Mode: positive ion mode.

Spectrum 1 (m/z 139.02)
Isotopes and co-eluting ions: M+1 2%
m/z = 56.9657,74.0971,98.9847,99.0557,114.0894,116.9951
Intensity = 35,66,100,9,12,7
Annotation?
No annotation. tR 11.1 min. Collision energy 30.

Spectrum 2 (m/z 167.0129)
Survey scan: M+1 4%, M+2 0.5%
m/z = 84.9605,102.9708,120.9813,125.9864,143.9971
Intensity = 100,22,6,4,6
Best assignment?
Likely inorganic or metal-containing ion. tR 11.1 min. Collision energy 30.

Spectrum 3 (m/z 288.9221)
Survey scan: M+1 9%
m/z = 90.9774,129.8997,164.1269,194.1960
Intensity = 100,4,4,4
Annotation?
Likely inorganic or metal-containing ion. tR 11.1 min. Collision energy 30.

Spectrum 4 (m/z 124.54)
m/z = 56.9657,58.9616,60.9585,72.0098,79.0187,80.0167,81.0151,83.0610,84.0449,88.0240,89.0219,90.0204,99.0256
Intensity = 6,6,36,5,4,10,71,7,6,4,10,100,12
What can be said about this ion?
Not annotated. tR 11.1 min. Collision energy 30.

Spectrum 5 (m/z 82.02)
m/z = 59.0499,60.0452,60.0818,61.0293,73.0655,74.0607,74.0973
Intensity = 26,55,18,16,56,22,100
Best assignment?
Unknown. The spectrum may be mixed. tR 11.1 min. Collision energy 30.

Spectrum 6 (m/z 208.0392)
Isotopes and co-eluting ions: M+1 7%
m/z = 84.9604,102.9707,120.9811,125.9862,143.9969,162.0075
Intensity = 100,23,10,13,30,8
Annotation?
Probably not a sample metabolite as such: calcium adduct ion, CaC7H10N3O2+. tR 11.1 min. Collision energy 30.

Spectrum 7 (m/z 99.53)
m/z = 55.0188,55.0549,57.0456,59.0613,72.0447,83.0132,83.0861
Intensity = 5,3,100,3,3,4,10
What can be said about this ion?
No annotation. The spectrum may be mixed. tR 11.1 min. Collision energy 30.

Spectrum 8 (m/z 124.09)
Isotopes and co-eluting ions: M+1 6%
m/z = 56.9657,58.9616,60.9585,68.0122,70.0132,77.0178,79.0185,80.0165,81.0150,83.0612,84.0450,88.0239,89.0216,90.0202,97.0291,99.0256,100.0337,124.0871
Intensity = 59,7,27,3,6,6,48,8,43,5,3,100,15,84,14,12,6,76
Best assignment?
Unknown. tR 11.2 min. Collision energy 30.

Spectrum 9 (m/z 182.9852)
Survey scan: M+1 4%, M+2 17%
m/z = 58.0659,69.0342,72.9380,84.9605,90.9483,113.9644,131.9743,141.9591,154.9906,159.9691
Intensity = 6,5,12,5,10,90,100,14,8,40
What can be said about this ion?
Likely inorganic or metal-containing ion. tR 11.2 min. Collision energy 30.

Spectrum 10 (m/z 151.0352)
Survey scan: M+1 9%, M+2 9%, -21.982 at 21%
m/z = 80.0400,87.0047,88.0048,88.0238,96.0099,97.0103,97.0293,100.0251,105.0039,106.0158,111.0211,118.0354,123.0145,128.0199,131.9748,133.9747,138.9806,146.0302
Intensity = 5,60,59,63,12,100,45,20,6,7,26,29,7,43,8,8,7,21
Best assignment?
Not annotated. tR 11.2 min. Collision energy 30.

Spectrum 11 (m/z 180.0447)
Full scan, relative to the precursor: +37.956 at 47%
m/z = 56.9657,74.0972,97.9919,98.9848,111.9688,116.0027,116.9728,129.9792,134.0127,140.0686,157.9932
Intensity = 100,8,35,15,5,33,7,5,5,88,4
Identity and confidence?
Probably not a sample metabolite as such: calcium adduct ion, CaC6H10N3O+. tR 11.2 min. Collision energy 30.

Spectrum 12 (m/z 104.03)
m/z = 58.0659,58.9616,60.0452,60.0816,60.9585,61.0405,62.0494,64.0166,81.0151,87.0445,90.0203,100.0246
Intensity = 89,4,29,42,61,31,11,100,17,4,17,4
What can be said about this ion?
No confident match or formula. tR 11.2 min. Collision energy 30.

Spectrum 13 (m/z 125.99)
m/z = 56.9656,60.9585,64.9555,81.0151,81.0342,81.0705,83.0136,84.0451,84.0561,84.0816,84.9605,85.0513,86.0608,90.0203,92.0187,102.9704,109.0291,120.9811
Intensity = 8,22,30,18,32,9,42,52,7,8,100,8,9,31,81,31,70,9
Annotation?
Unassigned. tR 11.2 min. Collision energy 30.

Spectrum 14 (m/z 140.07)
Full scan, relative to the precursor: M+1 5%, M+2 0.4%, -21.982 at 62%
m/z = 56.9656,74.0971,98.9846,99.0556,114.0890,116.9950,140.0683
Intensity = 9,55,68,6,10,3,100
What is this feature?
Small ions: 99.0556 C4H7N2O+, 74.0971 C4H12N+. tR 11.2 min. Collision energy 30.

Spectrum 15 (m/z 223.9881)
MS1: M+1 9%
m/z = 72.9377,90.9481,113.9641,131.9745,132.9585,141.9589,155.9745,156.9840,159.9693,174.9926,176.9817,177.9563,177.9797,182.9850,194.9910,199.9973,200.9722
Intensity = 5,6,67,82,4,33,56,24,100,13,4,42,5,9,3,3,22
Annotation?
Likely inorganic or metal-containing ion. tR 11.2 min. Collision energy 30.

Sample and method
Source: Zea mays
MS platform: Thermo Q Exactive Orbitrap
Material: Maize kernel
Time: 16 days after pollination
Treatment: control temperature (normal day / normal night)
Method: positive mode
Sample: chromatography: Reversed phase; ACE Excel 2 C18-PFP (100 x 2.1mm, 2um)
Dataset: 2014 Biotron Experiment Metabolites
